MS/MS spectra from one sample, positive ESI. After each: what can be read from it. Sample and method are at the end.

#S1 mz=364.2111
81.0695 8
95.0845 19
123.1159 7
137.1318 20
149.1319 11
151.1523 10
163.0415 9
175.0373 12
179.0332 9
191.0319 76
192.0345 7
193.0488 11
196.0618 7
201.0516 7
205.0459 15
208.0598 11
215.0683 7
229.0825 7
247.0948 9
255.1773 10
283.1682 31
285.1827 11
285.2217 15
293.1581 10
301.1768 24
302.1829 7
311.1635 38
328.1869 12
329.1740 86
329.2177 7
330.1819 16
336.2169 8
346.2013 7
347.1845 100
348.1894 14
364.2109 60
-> Reads as metal adduct ion. Confidence 0.55. Retention 3.8 min.

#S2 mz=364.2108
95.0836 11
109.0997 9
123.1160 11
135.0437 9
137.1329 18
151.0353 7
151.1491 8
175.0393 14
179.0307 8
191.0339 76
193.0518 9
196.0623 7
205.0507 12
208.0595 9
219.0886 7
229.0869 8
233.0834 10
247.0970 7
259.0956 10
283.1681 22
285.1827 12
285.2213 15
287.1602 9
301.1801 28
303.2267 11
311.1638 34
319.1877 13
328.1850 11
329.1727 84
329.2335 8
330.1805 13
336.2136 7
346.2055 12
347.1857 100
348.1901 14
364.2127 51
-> Reads as metal adduct ion. Confidence 0.55. Retention 3.9 min.

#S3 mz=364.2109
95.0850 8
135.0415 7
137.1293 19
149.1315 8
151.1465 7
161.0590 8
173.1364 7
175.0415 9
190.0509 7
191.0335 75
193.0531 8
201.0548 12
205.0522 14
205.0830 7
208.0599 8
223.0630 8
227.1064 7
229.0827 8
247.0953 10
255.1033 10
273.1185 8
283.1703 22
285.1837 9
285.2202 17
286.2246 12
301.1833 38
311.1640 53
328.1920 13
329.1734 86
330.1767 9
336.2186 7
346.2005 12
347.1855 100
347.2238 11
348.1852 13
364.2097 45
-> Reads as metal adduct ion. Confidence 0.55. Retention 3.9 min.

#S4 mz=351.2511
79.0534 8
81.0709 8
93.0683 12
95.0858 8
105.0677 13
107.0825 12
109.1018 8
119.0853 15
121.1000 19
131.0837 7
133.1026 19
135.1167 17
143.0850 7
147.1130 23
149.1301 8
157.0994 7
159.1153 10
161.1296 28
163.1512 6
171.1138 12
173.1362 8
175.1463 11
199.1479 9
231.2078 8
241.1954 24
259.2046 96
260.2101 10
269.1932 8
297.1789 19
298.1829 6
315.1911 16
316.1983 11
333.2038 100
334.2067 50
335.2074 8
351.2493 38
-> Tentative composition C21H35O4+. This scan alone may not settle the call. Some main peaks are unassigned, so the spectrum may be mixed. Retention 4.1 min.

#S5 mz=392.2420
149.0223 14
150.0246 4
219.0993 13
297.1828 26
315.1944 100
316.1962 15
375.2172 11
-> Tentative composition C22H34NO5+. Another ion of the same compound would help confirm this. Confidence 0.77. Retention 4.5 min.
Assigned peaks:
149.0223 C8H5O3+
297.1828 C20H25O2+ loss of C2H9NO3
315.1944 C20H27O3+ loss of C2H7NO2

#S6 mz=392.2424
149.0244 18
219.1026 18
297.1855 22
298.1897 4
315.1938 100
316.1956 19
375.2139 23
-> Tentative composition C22H34NO5+. Another ion of the same compound would help confirm this. Confidence 0.74. Retention 4.5 min.
Assigned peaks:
315.1938 C20H27O3+ loss of C2H7NO2
375.2139 C22H31O5+ loss of NH3

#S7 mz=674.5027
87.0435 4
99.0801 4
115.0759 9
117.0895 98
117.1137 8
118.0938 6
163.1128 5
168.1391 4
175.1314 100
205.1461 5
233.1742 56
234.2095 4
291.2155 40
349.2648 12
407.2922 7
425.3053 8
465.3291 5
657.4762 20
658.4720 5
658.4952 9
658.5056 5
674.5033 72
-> [M+NH4]+ of C33H68O12; a weak lead is PPG (11), CC(O)COC(C)COC(C)COC(C)COC(C)COC(C)COC(C)COC(C)COC(C)COC(C)COC(C)CO or something close to it. This scan alone may not settle the call. Confidence 0.57. Retention 4.7 min.
Ranked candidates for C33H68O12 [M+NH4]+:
0.32 PPG (11), CC(O)COC(C)COC(C)COC(C)COC(C)COC(C)COC(C)COC(C)COC(C)COC(C)COC(C)CO
0.68 other
Assigned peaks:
87.0435 C4H7O2+
99.0801 C6H11O+
115.0759 C6H11O2+
175.1314 C9H19O3+
233.1742 C12H25O4+
291.2155 C15H31O5+
657.4762 C33H69O12+ loss of NH3
658.4720 C32H68NO12+ loss of CH4
674.5033 C33H72NO12+ precursor

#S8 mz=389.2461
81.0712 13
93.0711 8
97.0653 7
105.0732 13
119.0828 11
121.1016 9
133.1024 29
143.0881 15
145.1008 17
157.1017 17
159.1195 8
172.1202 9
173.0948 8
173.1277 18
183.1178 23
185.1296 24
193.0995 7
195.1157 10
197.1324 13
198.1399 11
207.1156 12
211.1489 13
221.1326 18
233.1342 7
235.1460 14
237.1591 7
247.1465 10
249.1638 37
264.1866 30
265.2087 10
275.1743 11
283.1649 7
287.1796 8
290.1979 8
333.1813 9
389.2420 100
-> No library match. No formula scored well. Small ions: 145.1008 C11H13+. Retention 4.7 min.

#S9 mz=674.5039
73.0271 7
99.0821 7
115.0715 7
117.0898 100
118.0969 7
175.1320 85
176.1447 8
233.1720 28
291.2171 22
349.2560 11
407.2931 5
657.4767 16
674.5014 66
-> Ion formula C33H72NO12+; adduct and structure open. This scan alone may not settle the call. Confidence 0.96. Retention 4.7 min.
Assigned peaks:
117.0898 C6H13O2+
175.1320 C9H19O3+
291.2171 C18H29NO2+•
349.2560 C18H37O6+
657.4767 C33H69O12+ loss of NH3
674.5014 C33H72NO12+ precursor

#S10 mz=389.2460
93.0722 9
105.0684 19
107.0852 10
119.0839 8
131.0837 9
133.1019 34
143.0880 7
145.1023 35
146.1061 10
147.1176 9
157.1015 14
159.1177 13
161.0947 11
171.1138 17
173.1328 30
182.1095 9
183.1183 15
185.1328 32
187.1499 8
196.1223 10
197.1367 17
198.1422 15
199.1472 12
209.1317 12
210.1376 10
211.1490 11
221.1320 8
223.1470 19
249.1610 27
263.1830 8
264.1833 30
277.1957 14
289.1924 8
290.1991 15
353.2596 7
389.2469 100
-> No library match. No formula scored well. Small ions: 107.0852 C8H11+. Retention 4.7 min.

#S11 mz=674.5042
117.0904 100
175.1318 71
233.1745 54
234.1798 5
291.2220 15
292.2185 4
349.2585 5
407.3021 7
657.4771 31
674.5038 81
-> [M+NH4]+ of C33H68O12; best candidate, uncertain: PPG (11), CC(O)COC(C)COC(C)COC(C)COC(C)COC(C)COC(C)COC(C)COC(C)COC(C)COC(C)CO. Confidence 0.66. Retention 4.7 min.
Ranked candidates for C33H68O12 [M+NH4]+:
0.66 PPG (11), CC(O)COC(C)COC(C)COC(C)COC(C)COC(C)COC(C)COC(C)COC(C)COC(C)COC(C)CO
0.34 other
Assigned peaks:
117.0904 C6H13O2+
175.1318 C9H19O3+
233.1745 C12H25O4+
349.2585 C18H37O6+
657.4771 C33H69O12+ loss of NH3
674.5038 C33H72NO12+ precursor

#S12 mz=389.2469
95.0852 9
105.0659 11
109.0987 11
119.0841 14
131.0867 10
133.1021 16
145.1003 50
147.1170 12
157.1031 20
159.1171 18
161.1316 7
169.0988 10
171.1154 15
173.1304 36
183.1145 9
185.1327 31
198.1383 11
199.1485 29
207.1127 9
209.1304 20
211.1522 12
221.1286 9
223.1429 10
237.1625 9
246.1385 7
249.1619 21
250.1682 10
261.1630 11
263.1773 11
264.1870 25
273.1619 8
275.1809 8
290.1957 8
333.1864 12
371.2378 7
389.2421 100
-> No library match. No formula scored well. Small ions: 171.1154 C13H15+, 145.1003 C11H13+, 95.0852 C7H11+. Retention 4.7 min.

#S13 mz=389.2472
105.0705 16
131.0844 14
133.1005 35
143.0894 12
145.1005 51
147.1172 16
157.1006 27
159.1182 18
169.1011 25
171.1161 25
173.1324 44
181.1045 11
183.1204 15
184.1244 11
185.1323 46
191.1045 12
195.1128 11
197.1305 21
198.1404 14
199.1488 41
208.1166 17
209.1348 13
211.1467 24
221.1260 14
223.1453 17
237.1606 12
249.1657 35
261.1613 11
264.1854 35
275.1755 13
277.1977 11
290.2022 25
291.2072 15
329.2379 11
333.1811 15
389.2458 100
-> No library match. No formula scored well. Small ions: 171.1161 C13H15+, 169.1011 C13H13+, 157.1006 C12H13+, 145.1005 C11H13+, 131.0844 C10H11+. Retention 4.7 min.

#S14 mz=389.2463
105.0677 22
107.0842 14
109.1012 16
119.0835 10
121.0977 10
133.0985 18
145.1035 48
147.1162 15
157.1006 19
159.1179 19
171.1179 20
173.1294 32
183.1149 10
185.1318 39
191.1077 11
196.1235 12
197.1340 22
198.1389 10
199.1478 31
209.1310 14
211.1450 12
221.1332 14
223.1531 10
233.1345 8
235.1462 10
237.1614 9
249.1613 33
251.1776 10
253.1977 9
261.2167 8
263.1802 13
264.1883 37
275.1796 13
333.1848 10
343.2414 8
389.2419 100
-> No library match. No formula scored well. Neutral losses: CH2O2 to 343.2414. Small ions: 157.1006 C12H13+, 109.1012 C8H13+. Retention 4.7 min.

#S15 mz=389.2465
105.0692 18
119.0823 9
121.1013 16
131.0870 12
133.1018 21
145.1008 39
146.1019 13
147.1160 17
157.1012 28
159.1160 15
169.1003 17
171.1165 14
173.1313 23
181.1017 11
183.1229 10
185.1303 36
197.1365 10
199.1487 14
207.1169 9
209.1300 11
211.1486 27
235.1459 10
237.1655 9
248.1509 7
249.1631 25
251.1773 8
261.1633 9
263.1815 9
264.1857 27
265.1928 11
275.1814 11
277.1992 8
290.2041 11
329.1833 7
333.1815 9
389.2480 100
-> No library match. No formula scored well. Small ions: 171.1165 C13H15+, 169.1003 C13H13+, 159.1160 C12H15+, 157.1012 C12H13+, 145.1008 C11H13+, 105.0692 C8H9+. Retention 4.7 min.

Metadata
Source given for the study: eudicotyledons
Acquired on: Maxis II q-TOF
Preparation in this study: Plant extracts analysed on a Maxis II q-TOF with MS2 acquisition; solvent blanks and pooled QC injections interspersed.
Dataset: Various plant parts
Keywords: Euphorbia, LC-MS
